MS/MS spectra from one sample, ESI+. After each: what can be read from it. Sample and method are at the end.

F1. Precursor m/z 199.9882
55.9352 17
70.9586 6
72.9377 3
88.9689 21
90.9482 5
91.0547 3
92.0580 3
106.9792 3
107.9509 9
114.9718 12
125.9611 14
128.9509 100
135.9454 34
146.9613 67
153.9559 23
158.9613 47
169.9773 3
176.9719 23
Likely inorganic or metal-containing ion. Estimated probability 0.80. Observed at 162 s.

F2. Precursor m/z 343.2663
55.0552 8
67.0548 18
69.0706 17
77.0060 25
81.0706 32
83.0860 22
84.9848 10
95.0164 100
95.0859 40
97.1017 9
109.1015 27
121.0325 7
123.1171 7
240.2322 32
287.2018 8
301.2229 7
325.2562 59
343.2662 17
Losses from the precursor: H2O to 325.2562. Assigned ions: 325.2562 C20H37OS+, 95.0859 C7H11+, 95.0164 C2H7O2S+, 81.0706 C6H9+. Tentative composition C20H39O2S+. Estimated probability 0.62. Observed at 285 s.
Ranked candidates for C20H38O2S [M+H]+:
- CCCCCC=CCC=CCCCCCCCCS(=O)CCO (in silico) (0.16)
- something else (0.84)

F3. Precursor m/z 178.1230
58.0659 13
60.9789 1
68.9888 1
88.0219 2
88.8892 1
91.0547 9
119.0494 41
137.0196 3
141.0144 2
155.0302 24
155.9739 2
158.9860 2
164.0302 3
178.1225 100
Losses from the precursor: C3H9N to 119.0494. Tentative composition C11H16NO+. The call may need more than this one scan. Estimated probability 0.64. Observed at 17 s.
Ranked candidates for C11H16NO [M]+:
- (2-formylphenyl)methyl-trimethylazanium, C[N+](C)(C)Cc1ccccc1C=O (0.16)
- trimethyl(phenacyl)azanium, C[N+](C)(C)CC(=O)c1ccccc1 (0.10)
- (3-formylphenyl)methyl-trimethylazanium, C[N+](C)(C)Cc1cccc(C=O)c1 (0.05)
- (4-formylphenyl)methyl-trimethylazanium, C[N+](C)(C)Cc1ccc(C=O)cc1 (0.03)
- something else (0.66)

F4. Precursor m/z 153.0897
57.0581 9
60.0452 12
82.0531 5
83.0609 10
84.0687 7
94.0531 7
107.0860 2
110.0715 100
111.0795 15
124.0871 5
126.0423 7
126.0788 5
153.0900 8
Losses from the precursor: C2H2O to 111.0795. Low-mass fragments fit 110.0715 C5H8N3+, 83.0609 C4H7N2+, 60.0452 C2H6NO+. Often a marker: 110.0715 (histidine immonium); isomers are possible. No confident formula. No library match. Observed at 7 s.

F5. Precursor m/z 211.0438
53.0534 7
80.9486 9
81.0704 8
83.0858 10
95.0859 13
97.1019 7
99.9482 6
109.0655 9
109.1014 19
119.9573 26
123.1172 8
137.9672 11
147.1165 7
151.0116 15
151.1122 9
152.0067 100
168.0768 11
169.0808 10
Low-mass fragments fit 109.0655 C7H9O+, 81.0704 C6H9+. No confident formula. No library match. Observed at 304 s.

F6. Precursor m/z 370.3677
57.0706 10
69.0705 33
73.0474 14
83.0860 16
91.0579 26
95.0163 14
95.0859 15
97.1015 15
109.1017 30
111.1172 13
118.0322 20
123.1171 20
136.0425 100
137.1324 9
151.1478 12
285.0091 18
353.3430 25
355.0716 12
Losses from the precursor: NH3 to 353.3430. Tentative composition C23H48NO2+. Observed at 359 s.

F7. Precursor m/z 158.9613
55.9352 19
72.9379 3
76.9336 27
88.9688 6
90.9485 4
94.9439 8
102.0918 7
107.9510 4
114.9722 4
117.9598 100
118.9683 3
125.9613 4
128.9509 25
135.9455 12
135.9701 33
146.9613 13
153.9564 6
Likely inorganic or metal-containing ion. Estimated probability 0.80. Observed at 323 s.

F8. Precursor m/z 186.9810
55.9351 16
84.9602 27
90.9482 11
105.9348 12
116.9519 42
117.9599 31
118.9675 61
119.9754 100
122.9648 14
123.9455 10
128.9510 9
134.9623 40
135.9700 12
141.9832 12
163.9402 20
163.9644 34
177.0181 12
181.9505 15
Likely inorganic or metal-containing ion. Estimated probability 0.80. Observed at 312 s.

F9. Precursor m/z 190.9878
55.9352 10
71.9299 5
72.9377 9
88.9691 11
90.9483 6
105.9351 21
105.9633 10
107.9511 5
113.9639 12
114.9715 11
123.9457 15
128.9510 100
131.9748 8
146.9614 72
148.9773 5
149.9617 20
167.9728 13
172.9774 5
Likely inorganic or metal-containing ion. Estimated probability 0.80. Observed at 21 s.

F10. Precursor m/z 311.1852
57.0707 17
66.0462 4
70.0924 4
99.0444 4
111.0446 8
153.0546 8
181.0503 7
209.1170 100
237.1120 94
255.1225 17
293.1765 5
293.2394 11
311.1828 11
Losses from the precursor: C4H8 to 255.1225. Main product ions: 237.1120 C13H17O4+, 209.1170 C12H17O3+. C17H27O5+; most likely C17H26O5 as [M+H]+. No structure assigned. Estimated probability 0.82. Observed at 267 s.

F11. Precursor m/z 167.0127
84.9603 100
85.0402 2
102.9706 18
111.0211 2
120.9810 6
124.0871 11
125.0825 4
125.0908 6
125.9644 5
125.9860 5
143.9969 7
Likely inorganic or metal-containing ion. Estimated probability 0.80. Observed at 312 s.

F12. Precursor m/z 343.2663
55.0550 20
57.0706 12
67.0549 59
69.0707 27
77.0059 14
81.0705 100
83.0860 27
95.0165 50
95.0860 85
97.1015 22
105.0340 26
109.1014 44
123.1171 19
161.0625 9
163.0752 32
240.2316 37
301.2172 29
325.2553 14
Main product ions: 95.0860 C7H11+, 95.0165 C2H7O2S+, 81.0705 C6H9+, 67.0549 C5H7+. Tentative composition C20H39O2S+. Estimated probability 0.62. Observed at 329 s.
Ranked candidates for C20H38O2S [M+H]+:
- CCCCCC=CCC=CCCCCCCCCS(=O)CCO (in silico) (0.16)
- something else (0.84)

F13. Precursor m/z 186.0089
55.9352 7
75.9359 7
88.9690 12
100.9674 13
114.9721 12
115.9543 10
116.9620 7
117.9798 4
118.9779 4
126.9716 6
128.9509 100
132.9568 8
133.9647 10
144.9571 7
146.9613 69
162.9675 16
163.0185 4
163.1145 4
Likely inorganic or metal-containing ion. Estimated probability 0.80. Observed at 23 s.

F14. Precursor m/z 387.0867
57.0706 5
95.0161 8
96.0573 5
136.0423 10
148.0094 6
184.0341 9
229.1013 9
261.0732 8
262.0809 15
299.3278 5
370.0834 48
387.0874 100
Low-mass fragments fit 57.0706 C4H9+. Ranked ion formulas (unconfirmed): C15H19N2O8S+ (score 0.11, explains 93%). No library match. Observed at 338 s.

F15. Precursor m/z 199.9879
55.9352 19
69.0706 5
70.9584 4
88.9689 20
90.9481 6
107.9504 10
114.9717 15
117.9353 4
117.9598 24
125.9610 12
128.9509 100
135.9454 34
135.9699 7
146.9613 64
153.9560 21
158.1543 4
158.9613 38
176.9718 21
Likely inorganic or metal-containing ion. Estimated probability 0.80. Observed at 293 s.

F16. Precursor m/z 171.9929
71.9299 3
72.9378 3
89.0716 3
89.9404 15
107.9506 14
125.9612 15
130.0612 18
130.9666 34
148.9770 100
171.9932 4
Likely inorganic or metal-containing ion. Estimated probability 0.80. Observed at 285 s.

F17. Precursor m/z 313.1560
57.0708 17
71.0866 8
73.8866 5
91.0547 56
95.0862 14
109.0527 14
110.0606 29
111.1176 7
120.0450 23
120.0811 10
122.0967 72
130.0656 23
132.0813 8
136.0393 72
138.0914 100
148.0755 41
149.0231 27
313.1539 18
Peaks explained: 138.0914 C8H12NO+, 136.0393 C7H6NO2+. [M+H]+ of C18H20N2O3, probably Hostavin VSU P, CCOc1ccccc1NC(=O)C(=O)Nc1ccccc1CC. Estimated probability 0.79. Observed at 339 s.
Ranked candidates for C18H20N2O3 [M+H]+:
- Hostavin VSU P, CCOc1ccccc1NC(=O)C(=O)Nc1ccccc1CC (0.79)
- something else (0.21)

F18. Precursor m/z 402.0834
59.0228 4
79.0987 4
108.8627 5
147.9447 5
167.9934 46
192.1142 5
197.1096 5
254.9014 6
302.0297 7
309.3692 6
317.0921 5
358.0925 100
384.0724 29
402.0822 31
Ranked ion formulas (unconfirmed): C16H16F3N3O4P+ (score 0.89, explains 70%). Top candidate: [M+H]+ of C16H15F3N3O4P. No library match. Observed at 208 s.

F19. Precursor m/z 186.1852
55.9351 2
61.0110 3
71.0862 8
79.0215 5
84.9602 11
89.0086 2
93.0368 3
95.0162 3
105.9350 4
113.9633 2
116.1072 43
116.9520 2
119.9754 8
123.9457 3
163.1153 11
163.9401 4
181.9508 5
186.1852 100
Tentative composition C11H24NO+. The call may need more than this one scan. Estimated probability 0.82. Observed at 286 s.
Ranked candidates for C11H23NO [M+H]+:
- CCC(C)CNC(=O)C(C)C(C)C (in silico) (0.11)
- 3-methyl-N-(2-methylbutyl)pentanamide, CCC(C)CNC(=O)CC(C)CC (0.06)
- N-[(2S)-2-methylbutyl]hexanamide, CCCCCC(=O)NCC(C)CC (0.04)
- something else (0.79)

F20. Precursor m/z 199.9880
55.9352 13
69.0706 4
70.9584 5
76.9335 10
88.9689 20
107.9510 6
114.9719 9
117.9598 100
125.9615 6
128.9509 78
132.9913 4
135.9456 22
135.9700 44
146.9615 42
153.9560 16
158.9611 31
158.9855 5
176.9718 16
Likely inorganic or metal-containing ion. Estimated probability 0.80. Observed at 340 s.

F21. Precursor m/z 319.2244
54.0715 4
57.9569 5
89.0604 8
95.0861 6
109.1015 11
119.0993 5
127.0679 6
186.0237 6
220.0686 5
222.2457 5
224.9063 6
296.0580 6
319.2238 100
The ion is C18H32NaO3+. This ion alone may not settle the call. Observed at 340 s.

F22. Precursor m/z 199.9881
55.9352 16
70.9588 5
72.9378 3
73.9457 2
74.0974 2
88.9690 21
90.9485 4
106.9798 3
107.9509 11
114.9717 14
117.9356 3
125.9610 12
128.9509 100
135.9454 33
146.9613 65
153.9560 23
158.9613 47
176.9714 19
Likely inorganic or metal-containing ion. Estimated probability 0.80. Observed at 71 s.

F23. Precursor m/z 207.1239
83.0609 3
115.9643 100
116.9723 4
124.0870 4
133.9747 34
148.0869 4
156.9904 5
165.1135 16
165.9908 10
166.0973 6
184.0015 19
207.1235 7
Losses from the precursor: C2H2O to 165.1135. The ion is C10H15N4O+. This ion alone may not settle the call. Much of the strong signal is not assigned to this ion. Observed at 348 s.

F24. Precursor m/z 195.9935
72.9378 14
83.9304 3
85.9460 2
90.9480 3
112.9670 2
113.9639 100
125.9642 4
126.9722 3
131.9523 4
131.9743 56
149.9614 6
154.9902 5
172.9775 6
Likely inorganic or metal-containing ion. Estimated probability 0.80. Observed at 346 s.

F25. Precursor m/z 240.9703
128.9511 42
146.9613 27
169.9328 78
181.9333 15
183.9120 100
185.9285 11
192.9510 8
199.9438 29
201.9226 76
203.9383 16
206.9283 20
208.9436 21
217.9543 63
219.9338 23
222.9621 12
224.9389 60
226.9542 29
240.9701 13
Likely inorganic or metal-containing ion. Estimated probability 0.80. Observed at 19 s.

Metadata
Mass spectrometer: Q Exactive
Run type: blank
Method: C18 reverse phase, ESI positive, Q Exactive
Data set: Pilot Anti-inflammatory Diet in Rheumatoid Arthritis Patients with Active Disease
Keywords: rheumatoid arthritis, diet
